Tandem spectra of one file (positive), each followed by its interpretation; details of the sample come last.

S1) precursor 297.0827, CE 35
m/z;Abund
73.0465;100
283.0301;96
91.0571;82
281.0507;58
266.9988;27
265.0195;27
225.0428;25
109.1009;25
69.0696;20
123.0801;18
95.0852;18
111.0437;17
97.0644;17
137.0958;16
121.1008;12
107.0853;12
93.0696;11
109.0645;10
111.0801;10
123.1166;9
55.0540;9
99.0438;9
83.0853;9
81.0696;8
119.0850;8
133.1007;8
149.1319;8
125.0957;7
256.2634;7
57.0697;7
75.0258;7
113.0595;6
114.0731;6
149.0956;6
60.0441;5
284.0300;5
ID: Low-mass fragments fit 149.0956 C10H13O+, 133.1007 C10H13+, 123.0801 C8H11O+, 119.0850 C9H11+, 113.0595 C6H9O2+, 111.0801 C7H11O+, 111.0437 C6H7O2+, 109.0645 C7H9O+, 107.0853 C8H11+, 99.0438 C5H7O2+, 97.0644 C6H9O+, 95.0852 C7H11+, 93.0696 C7H9+, 83.0853 C6H11+, 81.0696 C6H9+, 69.0696 C5H9+, 60.0441 C2H6NO+, 57.0697 C4H9+, 55.0540 C4H7+. Retention time: 15.2 min.

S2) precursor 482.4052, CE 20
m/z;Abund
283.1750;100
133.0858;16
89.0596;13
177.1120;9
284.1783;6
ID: C25H56NO7+; most likely C25H52O7 as [M+NH4]+. No structure assigned. Estimated probability 0.87. Retention time: 15.3 min.
Chance of each structure for C25H52O7 [M+NH4]+: CCCCCCCCCCCCCOCCOCCOCCOCCOCCOCCO 0.24; CCCCCCCCCCCC(C)OCCOCCOCCOCCOCCOCCO (in silico) 0.08; none of these 0.68
Assigned peaks: 283.1750 C12H27O7+

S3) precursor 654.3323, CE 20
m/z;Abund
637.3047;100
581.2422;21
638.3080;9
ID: Tentative composition C33H54NO8P2+. This spectrum alone may not be enough to confirm it. Estimated probability 0.59. Retention time: 15.3 min.
Chance of each structure for C33H50O8P2 [M+NH4]+: CC(C)(C)c1ccc(OP2(=O)OCC3(CO2)COP(=O)(Oc2ccc(C(C)(C)C)cc2C(C)(C)C)OC3)c(C(C)(C)C)c1 0.30; none of these 0.70
Assigned peaks: 581.2422 C29H43O8P2+; 637.3047 C33H51O8P2+

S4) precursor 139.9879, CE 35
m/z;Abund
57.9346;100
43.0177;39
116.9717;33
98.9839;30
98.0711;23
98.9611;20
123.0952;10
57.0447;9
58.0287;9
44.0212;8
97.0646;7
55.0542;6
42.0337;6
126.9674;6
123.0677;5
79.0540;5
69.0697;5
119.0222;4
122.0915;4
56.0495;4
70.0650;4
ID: Reads as inorganic or metal-containing ion. This scan alone may not settle the call. Estimated probability 0.78. Retention time: 15.2 min.

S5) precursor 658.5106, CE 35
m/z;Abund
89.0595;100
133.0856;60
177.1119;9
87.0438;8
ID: C33H72NO11+; most likely C33H68O11 as [M+NH4]+. No structure assigned. Likely class: Organooxygen compounds. Estimated probability 0.76. Retention time: 15.3 min.
Chance of each structure for C33H68O11 [M+NH4]+: C13-Alcohol-10-ethoxylate, CCCCCCCCCCCCCOCCOCCOCCOCCOCCOCCOCCOCCOCCOCCO 0.23; CCCCCCCCCCCC(C)OCCOCCOCCOCCOCCOCCOCCOCCOCCOCCO 0.20; CC(C)CCCCCCCCCCOCCOCCOCCOCCOCCOCCOCCOCCOCCOCCO 0.05; none of these 0.52
Assigned peaks: 87.0438 C4H7O2+; 89.0595 C4H9O2+; 133.0856 C6H13O3+; 177.1119 C8H17O4+

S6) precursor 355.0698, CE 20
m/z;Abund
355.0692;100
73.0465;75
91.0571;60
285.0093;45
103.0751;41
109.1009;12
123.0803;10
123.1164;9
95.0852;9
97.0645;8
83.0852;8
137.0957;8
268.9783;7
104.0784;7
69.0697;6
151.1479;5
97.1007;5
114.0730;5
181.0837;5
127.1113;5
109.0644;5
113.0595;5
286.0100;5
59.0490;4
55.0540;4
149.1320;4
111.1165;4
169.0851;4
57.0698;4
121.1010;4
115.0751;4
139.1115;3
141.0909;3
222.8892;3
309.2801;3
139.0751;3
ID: Reads as siloxane background ion. Estimated probability 0.95. Retention time: 15.3 min.

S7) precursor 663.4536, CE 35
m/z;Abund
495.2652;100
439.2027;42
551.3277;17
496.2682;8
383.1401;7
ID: [M+H]+ of C42H63O4P, probably Tris(2,4-di-tert-butylphenyl)phosphate, CC(C)(C)c1ccc(OP(=O)(Oc2ccc(C(C)(C)C)cc2C(C)(C)C)Oc2ccc(C(C)(C)C)cc2C(C)(C)C)c(C(C)(C)C)c1. Estimated probability 0.82. Retention time: 15.3 min.
Chance of each structure for C42H63O4P [M+H]+: Tris(2,4-di-tert-butylphenyl)phosphate, CC(C)(C)c1ccc(OP(=O)(Oc2ccc(C(C)(C)C)cc2C(C)(C)C)Oc2ccc(C(C)(C)C)cc2C(C)(C)C)c(C(C)(C)C)c1 0.82; none of these 0.18
Assigned peaks: 383.1401 C22H24O4P+; 439.2027 C26H32O4P+; 495.2652 C30H40O4P+; 551.3277 C34H48O4P+

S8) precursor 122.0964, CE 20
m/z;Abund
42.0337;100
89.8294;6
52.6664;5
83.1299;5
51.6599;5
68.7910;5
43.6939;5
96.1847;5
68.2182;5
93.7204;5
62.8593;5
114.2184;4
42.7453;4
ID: Ion formula C8H12N+; adduct and structure open. This scan alone may not settle the call. Estimated probability 0.96. Retention time: 15.4 min.
Chance of each structure for C8H11N [M+H]+: 3,5-Xylidine, Cc1cc(C)cc(N)c1 0.23; none of these 0.77
Assigned peaks: 42.0337 C2H4N+

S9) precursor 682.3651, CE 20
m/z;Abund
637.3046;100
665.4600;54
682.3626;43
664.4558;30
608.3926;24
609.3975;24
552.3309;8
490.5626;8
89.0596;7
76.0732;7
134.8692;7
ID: Precursor loses C2H7N to 637.3046. Low-mass fragments fit 89.0596 C4H9O2+. Retention time: 15.3 min.

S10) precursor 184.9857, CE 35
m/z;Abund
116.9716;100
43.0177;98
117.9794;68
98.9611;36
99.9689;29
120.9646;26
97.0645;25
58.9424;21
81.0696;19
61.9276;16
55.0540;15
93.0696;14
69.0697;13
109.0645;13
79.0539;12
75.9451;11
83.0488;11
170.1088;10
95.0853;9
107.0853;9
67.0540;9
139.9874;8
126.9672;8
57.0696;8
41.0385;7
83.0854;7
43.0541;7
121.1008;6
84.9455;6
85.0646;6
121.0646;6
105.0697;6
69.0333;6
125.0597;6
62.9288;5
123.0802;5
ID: Reads as inorganic or metal-containing ion. Estimated probability 0.80. Retention time: 15.2 min.

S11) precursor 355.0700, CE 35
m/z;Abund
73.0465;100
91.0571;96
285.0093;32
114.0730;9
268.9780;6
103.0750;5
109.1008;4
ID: Reads as siloxane background ion. Estimated probability 0.95. Retention time: 15.2 min.

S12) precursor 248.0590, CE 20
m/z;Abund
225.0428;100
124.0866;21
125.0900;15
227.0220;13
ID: Reads as siloxane background ion. Estimated probability 0.95. Retention time: 15.2 min.

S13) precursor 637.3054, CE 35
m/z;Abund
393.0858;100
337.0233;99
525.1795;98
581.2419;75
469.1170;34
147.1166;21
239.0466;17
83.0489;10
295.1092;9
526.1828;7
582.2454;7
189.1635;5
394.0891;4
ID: Tentative composition C33H51O8P2+. Estimated probability 0.58. Retention time: 15.3 min.
Chance of each structure for C33H50O8P2 [M+H]+: CC(C)(C)c1ccc(OP2(=O)OCC3(CO2)COP(=O)(Oc2ccc(C(C)(C)C)cc2C(C)(C)C)OC3)c(C(C)(C)C)c1 0.47; none of these 0.53
Assigned peaks: 83.0489 C5H7O+; 147.1166 C11H15+; 189.1635 C14H21+; 239.0466 C11H12O4P+; 295.1092 C15H20O4P+; 337.0233 C11H15O8P2+; 393.0858 C15H23O8P2+; 469.1170 C21H27O8P2+; 525.1795 C25H35O8P2+; 581.2419 C29H43O8P2+

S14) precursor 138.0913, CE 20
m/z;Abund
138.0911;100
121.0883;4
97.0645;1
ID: Ion formula C8H12NO+; adduct and structure open. This scan alone may not settle the call. Estimated probability 0.98. Retention time: 15.2 min.
Chance of each structure: 2,4,6-Trimethylpyridine 1-oxide, Cc1cc(C)[n+]([O-])c(C)c1 as [M+H]+ 0.16; 1-hydroxy-2,3,6-trimethylpyridin-1-ium, Cc1ccc(C)[n+](O)c1C as [M]+ 0.05; none of these 0.79
Assigned peaks: 97.0645 C6H9O+; 121.0883 C8H11N+•; 138.0911 C8H12NO+ precursor

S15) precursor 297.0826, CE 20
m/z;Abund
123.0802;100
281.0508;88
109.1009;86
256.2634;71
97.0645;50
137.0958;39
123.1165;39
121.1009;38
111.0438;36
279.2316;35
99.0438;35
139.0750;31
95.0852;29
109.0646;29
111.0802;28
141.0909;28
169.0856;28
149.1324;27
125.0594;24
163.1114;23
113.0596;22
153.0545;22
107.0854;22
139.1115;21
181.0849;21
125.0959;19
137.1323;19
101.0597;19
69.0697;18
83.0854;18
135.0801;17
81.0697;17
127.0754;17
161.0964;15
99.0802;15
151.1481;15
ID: Low-mass fragments fit 153.0545 C8H9O3+, 141.0909 C8H13O2+, 139.0750 C8H11O2+, 135.0801 C9H11O+, 127.0754 C7H11O2+, 125.0594 C7H9O2+, 123.0802 C8H11O+, 113.0596 C6H9O2+, 111.0802 C7H11O+, 111.0438 C6H7O2+, 109.0646 C7H9O+, 107.0854 C8H11+, 101.0597 C5H9O2+, 99.0802 C6H11O+, 99.0438 C5H7O2+, 97.0645 C6H9O+, 95.0852 C7H11+, 83.0854 C6H11+, 81.0697 C6H9+, 69.0697 C5H9+. The spectrum may be mixed. Retention time: 15.3 min.

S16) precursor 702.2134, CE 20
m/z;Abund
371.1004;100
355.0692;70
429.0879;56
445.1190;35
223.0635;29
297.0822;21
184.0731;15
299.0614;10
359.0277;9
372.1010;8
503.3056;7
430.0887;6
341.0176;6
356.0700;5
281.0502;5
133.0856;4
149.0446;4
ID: Reads as siloxane background ion. Estimated probability 0.95. Retention time: 15.3 min.

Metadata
Organism: Homo sapiens
Acquired on: Thermo Orbitrap Fusion Lumos Tribrid
Material: CAR-T cells
Health: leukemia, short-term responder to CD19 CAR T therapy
Treatment: untreated control
Method: reversed-phase positive mode
Sample: outcome: Short term responders
Study: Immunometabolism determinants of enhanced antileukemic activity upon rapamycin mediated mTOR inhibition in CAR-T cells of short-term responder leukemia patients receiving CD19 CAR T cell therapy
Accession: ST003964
